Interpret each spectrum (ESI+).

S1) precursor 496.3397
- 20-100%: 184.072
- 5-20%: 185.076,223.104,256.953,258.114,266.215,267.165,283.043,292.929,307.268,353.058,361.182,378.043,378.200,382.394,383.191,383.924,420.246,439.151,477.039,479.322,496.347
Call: Composition C24H51NO7P+; not identified further. Much of the strong signal is not assigned to this ion. Eluted at 6.5 min.

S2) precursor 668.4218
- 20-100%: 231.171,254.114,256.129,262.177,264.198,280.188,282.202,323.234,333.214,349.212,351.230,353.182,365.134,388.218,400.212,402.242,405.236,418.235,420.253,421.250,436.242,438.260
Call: Tentative composition C33H58N5O9+. Eluted at 6.6 min.
Ranked candidates for C33H57N5O9 [M+H]+: Stephensiolide F, CCCCCCC=CCCCC(=O)NC1C(=O)NC(CO)C(=O)NC(CO)C(=O)NC(C(C)C)C(=O)NC(C(C)CC)C(=O)OC1C: 0.29; none of these: 0.71
Peak formulas, by exact mass: m/z 438.260 C22H36N3O6+; m/z 436.242 C22H34N3O6+; m/z 388.218 C16H30N5O6+; m/z 365.134 C17H21N2O7+; m/z 353.182 C16H25N4O5+; m/z 349.212 C19H29N2O4+; m/z 323.234 C18H31N2O3+; m/z 282.202 C11H28N3O5+; m/z 256.129 C11H18N3O4+; m/z 254.114 C11H16N3O4+; m/z 231.171 C11H23N2O3+

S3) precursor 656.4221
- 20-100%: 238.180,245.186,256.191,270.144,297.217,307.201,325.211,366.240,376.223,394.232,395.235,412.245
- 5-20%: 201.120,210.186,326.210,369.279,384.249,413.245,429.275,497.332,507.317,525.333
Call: Tentative composition C32H58N5O9+. A better scan would help confirm this. Eluted at 6.6 min.
Ranked candidates for C32H57N5O9 [M+H]+: Stephensiolide G, CCCCCCCCCCCC(=O)NC1C(=O)NC(CO)C(=O)NC(CO)C(=O)NC(C(C)C)C(=O)NC(C(C)C)C(=O)OC1C: 0.21; none of these: 0.79
Peak formulas, by exact mass: m/z 525.333 C31H45N2O5+; m/z 507.317 C26H43N4O6+; m/z 497.332 C25H45N4O6+; m/z 394.232 C20H32N3O5+; m/z 384.249 C19H34N3O5+; m/z 376.223 C20H30N3O4+; m/z 369.279 C25H37O2+; m/z 366.240 C19H32N3O4+; m/z 326.210 C21H28NO2+; m/z 325.211 C17H29N2O4+; m/z 307.201 C17H27N2O3+; m/z 297.217 C16H29N2O3+; m/z 270.144 C12H20N3O4+; m/z 256.191 C14H26NO3+; m/z 245.186 C12H25N2O3+; m/z 238.180 C14H24NO2+; m/z 210.186 C13H24NO+

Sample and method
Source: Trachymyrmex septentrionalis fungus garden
Acquired on: maXis
Material: fungus garden
Method: C18 reversed phase, ESI, maXis Q-TOF
Extract: dichloromethane/methanol
Dataset: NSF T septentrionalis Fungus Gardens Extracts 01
